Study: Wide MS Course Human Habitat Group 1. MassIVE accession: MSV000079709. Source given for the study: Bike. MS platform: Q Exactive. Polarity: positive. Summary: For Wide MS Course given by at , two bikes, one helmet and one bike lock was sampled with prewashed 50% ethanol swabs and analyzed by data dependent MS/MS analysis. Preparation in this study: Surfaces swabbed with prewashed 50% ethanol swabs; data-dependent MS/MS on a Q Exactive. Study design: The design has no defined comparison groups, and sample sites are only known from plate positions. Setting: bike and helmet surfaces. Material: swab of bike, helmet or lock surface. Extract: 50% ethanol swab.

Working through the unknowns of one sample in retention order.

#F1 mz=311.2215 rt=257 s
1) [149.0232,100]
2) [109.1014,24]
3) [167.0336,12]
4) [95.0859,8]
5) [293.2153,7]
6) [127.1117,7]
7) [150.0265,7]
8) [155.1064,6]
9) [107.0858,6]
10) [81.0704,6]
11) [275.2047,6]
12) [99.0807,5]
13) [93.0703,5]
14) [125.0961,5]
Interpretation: Best ion formula, uncertain: C18H31O4+.

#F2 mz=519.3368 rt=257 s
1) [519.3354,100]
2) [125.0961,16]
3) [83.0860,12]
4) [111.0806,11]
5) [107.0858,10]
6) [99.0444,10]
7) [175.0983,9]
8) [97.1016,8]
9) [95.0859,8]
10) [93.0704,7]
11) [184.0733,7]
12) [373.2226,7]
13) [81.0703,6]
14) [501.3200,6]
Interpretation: Low-mass fragments fit 111.0806 C7H11O+, 107.0858 C8H11+, 99.0444 C5H7O2+, 97.1016 C7H13+, 83.0860 C6H11+.

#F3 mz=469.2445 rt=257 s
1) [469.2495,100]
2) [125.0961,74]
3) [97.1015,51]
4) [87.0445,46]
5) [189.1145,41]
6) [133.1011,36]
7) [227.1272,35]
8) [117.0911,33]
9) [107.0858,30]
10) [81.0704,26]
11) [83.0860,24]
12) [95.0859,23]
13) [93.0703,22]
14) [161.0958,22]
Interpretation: Low-mass fragments fit 133.1011 C10H13+, 117.0911 C6H13O2+, 107.0858 C8H11+, 97.1015 C7H13+, 87.0445 C4H7O2+. Ranked ion formulas (unconfirmed): C24H37O9+ (score 0.20, explains 94%); C25H33N4O5+ (score 0.11, explains 100%).

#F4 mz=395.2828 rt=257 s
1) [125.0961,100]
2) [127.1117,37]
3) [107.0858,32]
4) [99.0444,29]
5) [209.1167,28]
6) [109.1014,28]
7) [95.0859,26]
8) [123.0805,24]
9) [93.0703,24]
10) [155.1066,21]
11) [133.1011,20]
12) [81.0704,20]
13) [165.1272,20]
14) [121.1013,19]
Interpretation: Low-mass fragments fit 127.1117 C8H15O+, 109.1014 C8H13+, 107.0858 C8H11+, 99.0444 C5H7O2+, 95.0859 C7H11+. Ranked ion formulas (unconfirmed): C20H43O5S+ (score 0.43, explains 96%).

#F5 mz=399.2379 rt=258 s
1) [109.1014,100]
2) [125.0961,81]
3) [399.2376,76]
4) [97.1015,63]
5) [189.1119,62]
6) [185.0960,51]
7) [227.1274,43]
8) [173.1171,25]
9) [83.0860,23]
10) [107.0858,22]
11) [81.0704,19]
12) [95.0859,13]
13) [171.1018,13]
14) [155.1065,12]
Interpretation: Ion C21H35O7+, likely [M+H]+ of C21H34O7; structure open.

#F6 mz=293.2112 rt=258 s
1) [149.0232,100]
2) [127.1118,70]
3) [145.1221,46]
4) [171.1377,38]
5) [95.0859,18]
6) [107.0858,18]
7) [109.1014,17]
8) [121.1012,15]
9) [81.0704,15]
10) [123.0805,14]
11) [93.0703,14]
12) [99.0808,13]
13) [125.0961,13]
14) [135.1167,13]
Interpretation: Composition C18H29O3+; not identified further.

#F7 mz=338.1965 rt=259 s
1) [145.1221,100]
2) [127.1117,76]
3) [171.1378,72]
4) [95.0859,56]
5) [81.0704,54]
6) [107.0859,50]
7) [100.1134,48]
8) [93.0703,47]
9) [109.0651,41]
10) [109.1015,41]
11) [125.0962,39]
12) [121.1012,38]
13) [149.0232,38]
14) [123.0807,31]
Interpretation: Best ion formula, uncertain: C18H28NO5+. Another ion of the same compound would help confirm this.

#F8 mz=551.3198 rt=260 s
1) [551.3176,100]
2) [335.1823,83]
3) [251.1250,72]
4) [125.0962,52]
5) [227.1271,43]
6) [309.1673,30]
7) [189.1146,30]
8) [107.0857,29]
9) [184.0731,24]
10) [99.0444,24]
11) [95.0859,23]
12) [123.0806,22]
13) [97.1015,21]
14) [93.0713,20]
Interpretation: Low-mass fragments fit 107.0857 C8H11+, 99.0444 C5H7O2+, 97.1015 C7H13+, 95.0859 C7H11+.
